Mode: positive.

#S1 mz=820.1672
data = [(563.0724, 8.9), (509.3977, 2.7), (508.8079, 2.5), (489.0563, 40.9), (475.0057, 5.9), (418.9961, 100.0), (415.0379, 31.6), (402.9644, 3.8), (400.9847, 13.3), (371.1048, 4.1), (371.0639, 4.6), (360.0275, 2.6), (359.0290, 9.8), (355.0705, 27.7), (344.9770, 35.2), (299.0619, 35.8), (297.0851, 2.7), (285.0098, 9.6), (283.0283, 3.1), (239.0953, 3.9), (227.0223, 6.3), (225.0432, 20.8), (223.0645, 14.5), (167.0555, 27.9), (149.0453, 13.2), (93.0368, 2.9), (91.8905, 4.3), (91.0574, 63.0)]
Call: Reads as siloxane background ion. Estimated probability 0.95. Elutes at 6.4 min.

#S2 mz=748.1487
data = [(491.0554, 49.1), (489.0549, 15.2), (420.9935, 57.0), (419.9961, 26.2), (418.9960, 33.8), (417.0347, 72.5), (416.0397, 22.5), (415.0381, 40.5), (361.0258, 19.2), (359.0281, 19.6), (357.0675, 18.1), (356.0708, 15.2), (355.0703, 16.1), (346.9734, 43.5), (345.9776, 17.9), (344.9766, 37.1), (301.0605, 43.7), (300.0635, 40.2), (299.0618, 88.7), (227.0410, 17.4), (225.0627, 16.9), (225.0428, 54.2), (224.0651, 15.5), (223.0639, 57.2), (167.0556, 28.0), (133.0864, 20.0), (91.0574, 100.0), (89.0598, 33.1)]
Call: Fragments with one fitting formula: 133.0864 C6H13O3+, 89.0598 C4H9O2+. Often a marker: 133.0864 (polyethylene glycol unit), 89.0598 (polyethylene glycol unit); isomers are possible. No confident formula. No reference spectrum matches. Elutes at 6.4 min.

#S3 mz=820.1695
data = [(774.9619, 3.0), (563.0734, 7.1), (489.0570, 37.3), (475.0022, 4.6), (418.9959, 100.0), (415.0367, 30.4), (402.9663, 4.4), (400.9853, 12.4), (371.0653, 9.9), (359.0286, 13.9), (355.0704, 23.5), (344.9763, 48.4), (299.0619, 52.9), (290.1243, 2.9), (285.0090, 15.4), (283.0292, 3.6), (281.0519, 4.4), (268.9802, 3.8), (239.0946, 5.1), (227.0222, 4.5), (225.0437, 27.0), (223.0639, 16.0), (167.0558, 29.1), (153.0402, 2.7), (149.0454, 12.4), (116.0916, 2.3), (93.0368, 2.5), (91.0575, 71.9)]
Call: Reads as siloxane background ion. Estimated probability 0.95. Elutes at 6.4 min.

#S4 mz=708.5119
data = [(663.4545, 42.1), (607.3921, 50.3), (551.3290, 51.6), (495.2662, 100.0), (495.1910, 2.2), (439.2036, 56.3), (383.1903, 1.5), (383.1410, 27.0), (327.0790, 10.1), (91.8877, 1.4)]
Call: Neutral losses: C2H7N to 663.4545. Tentative formulas, best first: C44H71NO4P+ (score 0.22, explains 92%). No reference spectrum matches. Elutes at 6.5 min.

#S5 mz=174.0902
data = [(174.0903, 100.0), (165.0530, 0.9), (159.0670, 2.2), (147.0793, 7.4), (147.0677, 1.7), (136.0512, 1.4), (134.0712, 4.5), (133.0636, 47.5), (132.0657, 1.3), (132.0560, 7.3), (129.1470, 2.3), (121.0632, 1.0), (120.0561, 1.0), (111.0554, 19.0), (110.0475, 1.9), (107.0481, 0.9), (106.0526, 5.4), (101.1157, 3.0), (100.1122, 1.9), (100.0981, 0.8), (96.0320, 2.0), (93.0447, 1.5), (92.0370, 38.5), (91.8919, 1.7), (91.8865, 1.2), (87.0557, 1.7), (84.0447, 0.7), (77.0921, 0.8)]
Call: Neutral losses: HCN to 147.0793. Fragments with one fitting formula: 134.0712 C7H8N3+, 132.0560 C7H6N3+. No confident formula. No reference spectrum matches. Elutes at 6.5 min.

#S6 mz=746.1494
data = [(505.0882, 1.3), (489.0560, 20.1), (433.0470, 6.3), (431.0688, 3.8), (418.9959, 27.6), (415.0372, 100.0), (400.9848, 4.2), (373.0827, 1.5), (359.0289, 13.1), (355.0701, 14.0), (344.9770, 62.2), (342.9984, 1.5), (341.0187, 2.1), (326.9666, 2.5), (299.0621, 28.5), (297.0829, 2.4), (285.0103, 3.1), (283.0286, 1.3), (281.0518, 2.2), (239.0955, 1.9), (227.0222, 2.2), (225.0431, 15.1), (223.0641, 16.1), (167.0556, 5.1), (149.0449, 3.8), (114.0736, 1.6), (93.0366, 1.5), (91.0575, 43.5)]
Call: Reads as siloxane background ion. Estimated probability 0.95. Elutes at 6.5 min.

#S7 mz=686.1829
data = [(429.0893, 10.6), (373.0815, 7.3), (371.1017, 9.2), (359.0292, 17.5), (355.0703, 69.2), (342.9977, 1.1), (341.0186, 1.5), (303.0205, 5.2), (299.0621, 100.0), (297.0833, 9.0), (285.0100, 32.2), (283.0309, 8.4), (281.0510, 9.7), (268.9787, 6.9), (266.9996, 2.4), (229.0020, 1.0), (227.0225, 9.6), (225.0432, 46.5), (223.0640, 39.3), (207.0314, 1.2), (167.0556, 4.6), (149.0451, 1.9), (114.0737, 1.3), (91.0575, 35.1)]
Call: Reads as siloxane background ion. Estimated probability 0.95. Elutes at 6.5 min.

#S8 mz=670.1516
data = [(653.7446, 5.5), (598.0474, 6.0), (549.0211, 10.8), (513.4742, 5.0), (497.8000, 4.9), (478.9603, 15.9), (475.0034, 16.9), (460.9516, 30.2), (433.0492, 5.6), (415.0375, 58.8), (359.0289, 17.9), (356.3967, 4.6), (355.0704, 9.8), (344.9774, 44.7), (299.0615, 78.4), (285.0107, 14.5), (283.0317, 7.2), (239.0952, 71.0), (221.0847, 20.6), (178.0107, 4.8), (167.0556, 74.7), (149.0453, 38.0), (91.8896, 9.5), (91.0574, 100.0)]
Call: Reads as siloxane background ion. Estimated probability 0.95. Elutes at 6.6 min.

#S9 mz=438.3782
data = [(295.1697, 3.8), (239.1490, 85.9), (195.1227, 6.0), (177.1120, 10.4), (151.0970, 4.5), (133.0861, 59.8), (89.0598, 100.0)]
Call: Likely formula C23H48O6 ([M+NH4]+, ion C23H52NO6+). Likely class: Organooxygen compounds. Estimated probability 0.89. Elutes at 6.6 min.
Candidates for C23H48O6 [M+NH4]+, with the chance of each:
- 2-[2-[2-[2-(2-tridecoxyethoxy)ethoxy]ethoxy]ethoxy]ethanol, CCCCCCCCCCCCCOCCOCCOCCOCCOCCO: 20%
- CCCCCCCCCCCC(C)OCCOCCOCCOCCOCCO (in silico): 11%
- none of these: 69%
Peak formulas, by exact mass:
- 151.0970: C6H15O4+
- 195.1227: C8H19O5+
- 239.1490: C10H23O6+

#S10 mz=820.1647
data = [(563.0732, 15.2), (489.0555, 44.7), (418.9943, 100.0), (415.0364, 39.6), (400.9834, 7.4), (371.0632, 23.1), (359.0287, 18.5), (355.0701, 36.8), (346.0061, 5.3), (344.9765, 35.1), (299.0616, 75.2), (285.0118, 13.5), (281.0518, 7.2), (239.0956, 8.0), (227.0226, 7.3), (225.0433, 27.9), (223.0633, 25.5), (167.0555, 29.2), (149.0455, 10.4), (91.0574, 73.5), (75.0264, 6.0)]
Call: Reads as siloxane background ion. Estimated probability 0.95. Elutes at 6.6 min.

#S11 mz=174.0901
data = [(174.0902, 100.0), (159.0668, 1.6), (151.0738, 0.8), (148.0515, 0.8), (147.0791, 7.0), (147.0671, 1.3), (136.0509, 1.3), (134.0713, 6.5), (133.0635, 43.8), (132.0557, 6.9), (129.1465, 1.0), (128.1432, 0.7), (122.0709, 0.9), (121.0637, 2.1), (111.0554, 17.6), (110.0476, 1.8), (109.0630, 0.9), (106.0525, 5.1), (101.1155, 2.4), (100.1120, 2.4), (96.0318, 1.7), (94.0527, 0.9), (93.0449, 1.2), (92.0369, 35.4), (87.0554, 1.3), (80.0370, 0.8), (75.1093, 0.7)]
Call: Neutral losses: HCN to 147.0791. Fragments with one fitting formula: 134.0713 C7H8N3+, 132.0557 C7H6N3+, 100.1120 C6H14N+. No confident formula. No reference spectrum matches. Elutes at 6.6 min.

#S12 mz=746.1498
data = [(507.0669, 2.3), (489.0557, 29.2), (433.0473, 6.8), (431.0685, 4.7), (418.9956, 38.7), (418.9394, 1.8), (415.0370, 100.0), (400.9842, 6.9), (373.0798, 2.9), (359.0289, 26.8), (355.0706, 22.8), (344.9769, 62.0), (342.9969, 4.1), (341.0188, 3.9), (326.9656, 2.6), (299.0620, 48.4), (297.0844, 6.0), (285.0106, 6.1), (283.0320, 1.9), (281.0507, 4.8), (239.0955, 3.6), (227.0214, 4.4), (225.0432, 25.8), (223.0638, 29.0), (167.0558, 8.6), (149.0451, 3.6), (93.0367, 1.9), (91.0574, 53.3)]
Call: Reads as siloxane background ion. Estimated probability 0.95. Elutes at 6.6 min.

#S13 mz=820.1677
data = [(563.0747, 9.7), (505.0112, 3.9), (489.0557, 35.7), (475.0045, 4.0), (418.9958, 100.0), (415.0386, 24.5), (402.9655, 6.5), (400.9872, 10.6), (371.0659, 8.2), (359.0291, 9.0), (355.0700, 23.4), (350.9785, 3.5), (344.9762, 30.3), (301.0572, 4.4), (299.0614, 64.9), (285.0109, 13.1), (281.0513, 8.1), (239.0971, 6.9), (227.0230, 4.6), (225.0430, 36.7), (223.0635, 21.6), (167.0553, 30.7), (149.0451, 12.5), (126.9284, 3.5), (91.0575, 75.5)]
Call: Reads as siloxane background ion. Estimated probability 0.95. Elutes at 6.6 min.

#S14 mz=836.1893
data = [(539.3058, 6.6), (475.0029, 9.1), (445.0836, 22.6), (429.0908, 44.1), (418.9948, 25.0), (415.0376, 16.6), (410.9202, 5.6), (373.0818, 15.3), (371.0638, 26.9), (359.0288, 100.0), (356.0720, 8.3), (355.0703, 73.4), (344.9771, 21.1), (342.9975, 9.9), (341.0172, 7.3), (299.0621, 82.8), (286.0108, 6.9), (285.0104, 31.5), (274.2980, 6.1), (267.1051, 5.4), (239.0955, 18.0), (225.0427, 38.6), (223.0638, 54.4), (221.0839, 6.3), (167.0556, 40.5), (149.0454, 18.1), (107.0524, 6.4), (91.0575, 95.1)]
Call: Reads as siloxane background ion. Estimated probability 0.95. Elutes at 6.7 min.

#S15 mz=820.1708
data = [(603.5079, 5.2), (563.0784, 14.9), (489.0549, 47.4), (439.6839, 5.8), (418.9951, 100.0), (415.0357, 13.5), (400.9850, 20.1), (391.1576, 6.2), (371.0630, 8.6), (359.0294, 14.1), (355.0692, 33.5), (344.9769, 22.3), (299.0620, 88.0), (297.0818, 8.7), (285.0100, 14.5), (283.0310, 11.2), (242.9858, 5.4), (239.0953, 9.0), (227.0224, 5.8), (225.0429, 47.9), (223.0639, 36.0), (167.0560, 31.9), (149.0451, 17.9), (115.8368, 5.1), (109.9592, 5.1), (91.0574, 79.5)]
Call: Reads as siloxane background ion. Estimated probability 0.95. Elutes at 6.7 min.

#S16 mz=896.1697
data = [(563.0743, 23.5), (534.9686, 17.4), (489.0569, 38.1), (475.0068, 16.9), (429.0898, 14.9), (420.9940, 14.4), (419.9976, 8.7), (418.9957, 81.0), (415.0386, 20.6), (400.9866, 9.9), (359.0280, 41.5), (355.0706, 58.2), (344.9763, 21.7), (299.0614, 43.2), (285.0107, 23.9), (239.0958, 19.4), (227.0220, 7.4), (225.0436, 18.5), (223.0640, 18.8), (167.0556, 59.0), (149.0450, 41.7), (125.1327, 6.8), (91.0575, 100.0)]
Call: Reads as siloxane background ion. Estimated probability 0.95. Elutes at 6.7 min.

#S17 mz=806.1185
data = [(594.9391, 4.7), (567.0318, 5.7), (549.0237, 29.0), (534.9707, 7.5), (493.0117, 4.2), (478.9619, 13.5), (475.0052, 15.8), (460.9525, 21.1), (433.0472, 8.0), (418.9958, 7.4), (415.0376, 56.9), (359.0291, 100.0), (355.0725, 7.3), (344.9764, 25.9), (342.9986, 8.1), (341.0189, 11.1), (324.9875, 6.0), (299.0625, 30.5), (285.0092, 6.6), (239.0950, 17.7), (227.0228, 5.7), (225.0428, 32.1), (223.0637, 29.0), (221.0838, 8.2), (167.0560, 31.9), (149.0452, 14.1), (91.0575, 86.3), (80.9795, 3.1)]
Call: Reads as siloxane background ion. Estimated probability 0.95. Elutes at 6.7 min.

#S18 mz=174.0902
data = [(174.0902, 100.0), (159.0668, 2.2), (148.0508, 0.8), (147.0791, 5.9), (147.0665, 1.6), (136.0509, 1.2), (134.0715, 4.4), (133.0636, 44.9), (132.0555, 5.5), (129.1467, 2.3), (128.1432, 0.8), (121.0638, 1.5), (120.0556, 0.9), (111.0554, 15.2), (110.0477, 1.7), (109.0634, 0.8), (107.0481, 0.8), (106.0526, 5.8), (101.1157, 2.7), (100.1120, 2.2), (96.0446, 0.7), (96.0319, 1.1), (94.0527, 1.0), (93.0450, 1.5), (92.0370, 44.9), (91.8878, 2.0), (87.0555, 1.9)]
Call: Neutral losses: HCN to 147.0791. Fragments with one fitting formula: 134.0715 C7H8N3+, 132.0555 C7H6N3+. No confident formula. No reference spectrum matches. Elutes at 6.7 min.

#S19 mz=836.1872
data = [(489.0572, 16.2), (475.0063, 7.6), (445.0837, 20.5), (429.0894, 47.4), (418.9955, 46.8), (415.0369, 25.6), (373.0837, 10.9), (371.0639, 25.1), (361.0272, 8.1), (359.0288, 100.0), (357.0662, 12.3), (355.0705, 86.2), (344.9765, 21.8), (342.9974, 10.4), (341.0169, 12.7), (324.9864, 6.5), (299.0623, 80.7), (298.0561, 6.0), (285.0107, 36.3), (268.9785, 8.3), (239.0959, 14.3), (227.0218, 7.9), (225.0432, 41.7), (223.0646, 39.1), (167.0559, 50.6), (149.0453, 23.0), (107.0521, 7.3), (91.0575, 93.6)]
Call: Reads as siloxane background ion. Estimated probability 0.95. Elutes at 6.7 min.

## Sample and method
Instrument: Q Exactive
Study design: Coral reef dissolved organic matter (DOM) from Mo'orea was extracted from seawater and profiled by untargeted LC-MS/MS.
Method: Q Exactive LC-MS/MS, PPL extract
Run type: blank
Data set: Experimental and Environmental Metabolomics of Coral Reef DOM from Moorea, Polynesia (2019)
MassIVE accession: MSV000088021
